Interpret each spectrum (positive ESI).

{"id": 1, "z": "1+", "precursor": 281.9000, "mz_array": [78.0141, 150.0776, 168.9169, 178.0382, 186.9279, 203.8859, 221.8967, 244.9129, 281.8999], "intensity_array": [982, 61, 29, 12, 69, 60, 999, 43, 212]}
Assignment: Likely inorganic or metal-containing ion. It comes off at 1.5 min.

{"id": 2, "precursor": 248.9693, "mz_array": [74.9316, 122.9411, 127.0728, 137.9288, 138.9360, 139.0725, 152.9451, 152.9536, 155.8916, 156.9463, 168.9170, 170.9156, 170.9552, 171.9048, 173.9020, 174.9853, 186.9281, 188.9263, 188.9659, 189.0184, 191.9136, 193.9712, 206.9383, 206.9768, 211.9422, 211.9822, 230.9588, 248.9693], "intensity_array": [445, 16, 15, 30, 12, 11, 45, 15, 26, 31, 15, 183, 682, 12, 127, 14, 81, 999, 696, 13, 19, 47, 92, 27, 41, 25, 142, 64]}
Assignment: Likely inorganic or metal-containing ion. It comes off at 1.6 min.

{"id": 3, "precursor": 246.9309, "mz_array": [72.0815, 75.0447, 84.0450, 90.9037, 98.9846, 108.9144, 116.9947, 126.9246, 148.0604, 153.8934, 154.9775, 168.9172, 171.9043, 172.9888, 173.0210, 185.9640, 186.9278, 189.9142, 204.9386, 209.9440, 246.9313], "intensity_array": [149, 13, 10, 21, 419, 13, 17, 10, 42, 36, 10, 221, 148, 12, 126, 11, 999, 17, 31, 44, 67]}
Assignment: Likely inorganic or metal-containing ion. It comes off at 1.6 min.

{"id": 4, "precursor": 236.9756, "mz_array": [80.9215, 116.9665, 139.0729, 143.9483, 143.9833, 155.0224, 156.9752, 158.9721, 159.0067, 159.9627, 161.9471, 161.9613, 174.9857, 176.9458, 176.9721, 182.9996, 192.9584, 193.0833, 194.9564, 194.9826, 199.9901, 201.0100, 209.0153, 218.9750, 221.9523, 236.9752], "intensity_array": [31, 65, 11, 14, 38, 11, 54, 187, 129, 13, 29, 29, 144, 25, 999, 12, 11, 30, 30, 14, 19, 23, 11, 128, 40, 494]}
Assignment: Likely inorganic or metal-containing ion. It comes off at 1.6 min.

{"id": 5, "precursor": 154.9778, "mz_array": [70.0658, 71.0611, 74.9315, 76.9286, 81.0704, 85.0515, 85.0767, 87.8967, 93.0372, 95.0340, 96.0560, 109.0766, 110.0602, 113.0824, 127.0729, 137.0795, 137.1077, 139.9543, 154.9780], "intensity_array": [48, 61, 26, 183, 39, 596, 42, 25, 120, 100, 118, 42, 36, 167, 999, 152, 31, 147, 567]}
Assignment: Unknown. It comes off at 2.0 min.

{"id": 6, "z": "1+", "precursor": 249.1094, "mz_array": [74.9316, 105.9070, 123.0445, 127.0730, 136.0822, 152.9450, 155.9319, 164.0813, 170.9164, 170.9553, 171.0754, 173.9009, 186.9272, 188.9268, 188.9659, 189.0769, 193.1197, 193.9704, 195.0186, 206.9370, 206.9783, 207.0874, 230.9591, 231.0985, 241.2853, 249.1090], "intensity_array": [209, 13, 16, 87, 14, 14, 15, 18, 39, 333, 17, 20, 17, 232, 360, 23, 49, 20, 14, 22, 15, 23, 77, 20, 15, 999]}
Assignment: Tentative composition C12H18NaO4+. Another ion of the same compound would help confirm this. Much of the strong signal is not assigned to this ion. It comes off at 2.0 min.

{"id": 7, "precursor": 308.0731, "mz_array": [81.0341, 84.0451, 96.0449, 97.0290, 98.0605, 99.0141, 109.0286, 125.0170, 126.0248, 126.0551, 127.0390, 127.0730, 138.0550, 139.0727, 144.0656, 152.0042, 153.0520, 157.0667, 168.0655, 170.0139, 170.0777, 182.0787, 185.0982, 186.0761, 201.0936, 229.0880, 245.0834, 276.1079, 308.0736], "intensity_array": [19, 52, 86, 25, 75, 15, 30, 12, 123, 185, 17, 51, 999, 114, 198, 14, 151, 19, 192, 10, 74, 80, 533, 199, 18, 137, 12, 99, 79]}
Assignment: Formula candidates: C10H18N3O4S2+ 0.48. Fragments with one fitting formula: 168.0655 C8H10NO3+, 144.0656 C6H10NO3+, 138.0550 C7H8NO2+, 126.0551 C6H8NO2+, 98.0605 C5H8NO+, 96.0449 C5H6NO+, 84.0451 C4H6NO+. It comes off at 2.2 min.

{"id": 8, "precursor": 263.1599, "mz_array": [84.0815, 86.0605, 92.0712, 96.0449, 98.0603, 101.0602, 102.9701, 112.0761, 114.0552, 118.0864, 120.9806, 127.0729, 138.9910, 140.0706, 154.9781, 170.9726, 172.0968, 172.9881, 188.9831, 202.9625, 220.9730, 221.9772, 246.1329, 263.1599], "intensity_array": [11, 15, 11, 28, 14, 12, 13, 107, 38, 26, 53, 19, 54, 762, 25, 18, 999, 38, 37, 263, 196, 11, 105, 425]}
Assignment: C11H23N2O5+; most likely C11H22N2O5 as [M+H]+. No structure assigned. It comes off at 2.0 min.
Fragment ions: 112.0761 = C6H10NO+; 140.0706 = C7H10NO2+; 172.0968 = C8H14NO3+ loss of C3H9NO2; 263.1599 = C11H23N2O5+ precursor

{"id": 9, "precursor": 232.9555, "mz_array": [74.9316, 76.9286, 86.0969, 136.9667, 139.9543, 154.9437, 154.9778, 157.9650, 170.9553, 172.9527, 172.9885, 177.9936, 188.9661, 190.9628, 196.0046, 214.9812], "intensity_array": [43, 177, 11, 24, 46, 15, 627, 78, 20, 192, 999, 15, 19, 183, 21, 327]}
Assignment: Likely inorganic or metal-containing ion. It comes off at 1.9 min.

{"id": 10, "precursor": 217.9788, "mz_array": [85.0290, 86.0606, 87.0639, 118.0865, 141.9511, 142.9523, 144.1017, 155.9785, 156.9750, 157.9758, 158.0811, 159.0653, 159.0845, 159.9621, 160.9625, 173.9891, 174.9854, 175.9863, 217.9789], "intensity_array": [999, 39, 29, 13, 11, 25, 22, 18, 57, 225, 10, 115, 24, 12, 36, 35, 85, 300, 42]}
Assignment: Likely inorganic or metal-containing ion. It comes off at 2.0 min.

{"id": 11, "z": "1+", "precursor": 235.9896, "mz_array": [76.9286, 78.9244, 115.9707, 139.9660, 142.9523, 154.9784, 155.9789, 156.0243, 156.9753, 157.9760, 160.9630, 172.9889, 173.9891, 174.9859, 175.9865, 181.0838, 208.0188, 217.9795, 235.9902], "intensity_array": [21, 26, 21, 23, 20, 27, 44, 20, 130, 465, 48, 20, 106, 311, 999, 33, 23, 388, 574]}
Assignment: Likely inorganic or metal-containing ion. It comes off at 1.7 min.

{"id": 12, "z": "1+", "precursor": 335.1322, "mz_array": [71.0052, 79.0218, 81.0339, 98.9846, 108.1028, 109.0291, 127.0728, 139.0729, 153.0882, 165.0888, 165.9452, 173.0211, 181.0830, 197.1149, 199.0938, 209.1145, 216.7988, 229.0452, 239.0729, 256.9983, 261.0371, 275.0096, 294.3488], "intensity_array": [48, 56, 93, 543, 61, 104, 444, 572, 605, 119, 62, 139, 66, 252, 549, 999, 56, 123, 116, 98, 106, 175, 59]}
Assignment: Fragments with one fitting formula: 109.0291 C6H5O2+, 81.0339 C5H5O+. It comes off at 1.9 min.

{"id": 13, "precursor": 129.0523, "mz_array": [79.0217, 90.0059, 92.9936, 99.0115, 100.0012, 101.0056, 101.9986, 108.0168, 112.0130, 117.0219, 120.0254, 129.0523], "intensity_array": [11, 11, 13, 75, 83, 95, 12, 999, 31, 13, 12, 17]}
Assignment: Probably not a sample metabolite as such: magnesium adduct ion, MgC6H10Na+. It comes off at 1.8 min.

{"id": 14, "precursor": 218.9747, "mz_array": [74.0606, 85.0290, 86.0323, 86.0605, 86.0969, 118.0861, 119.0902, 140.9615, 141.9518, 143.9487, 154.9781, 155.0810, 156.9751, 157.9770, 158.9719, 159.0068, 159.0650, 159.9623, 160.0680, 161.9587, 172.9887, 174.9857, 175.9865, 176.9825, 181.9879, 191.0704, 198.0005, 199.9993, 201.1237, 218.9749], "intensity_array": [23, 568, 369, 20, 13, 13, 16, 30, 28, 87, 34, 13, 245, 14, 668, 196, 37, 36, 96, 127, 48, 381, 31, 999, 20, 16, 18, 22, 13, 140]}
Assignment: Likely inorganic or metal-containing ion. It comes off at 1.9 min.

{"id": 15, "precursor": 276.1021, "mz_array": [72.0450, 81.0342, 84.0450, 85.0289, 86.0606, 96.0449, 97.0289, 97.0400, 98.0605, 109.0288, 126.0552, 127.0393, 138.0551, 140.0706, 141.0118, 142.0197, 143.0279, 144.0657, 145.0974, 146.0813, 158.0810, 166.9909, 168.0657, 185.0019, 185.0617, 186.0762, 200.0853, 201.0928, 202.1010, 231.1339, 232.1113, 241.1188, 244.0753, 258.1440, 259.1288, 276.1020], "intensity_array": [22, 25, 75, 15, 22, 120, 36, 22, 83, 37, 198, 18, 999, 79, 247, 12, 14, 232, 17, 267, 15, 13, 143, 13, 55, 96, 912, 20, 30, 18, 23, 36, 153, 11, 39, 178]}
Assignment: Fragments with one fitting formula: 168.0657 C8H10NO3+, 146.0813 C6H12NO3+, 144.0657 C6H10NO3+, 140.0706 C7H10NO2+, 138.0551 C7H8NO2+, 126.0552 C6H8NO2+, 98.0605 C5H8NO+, 96.0449 C5H6NO+, 84.0450 C4H6NO+. It comes off at 2.1 min.

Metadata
Species named by the depositors: Streptomyces
Acquired on: Q Exactive
Extract: methanol
Project: Comparative genomics metabolomics analysis of Streptomyces species
Accession: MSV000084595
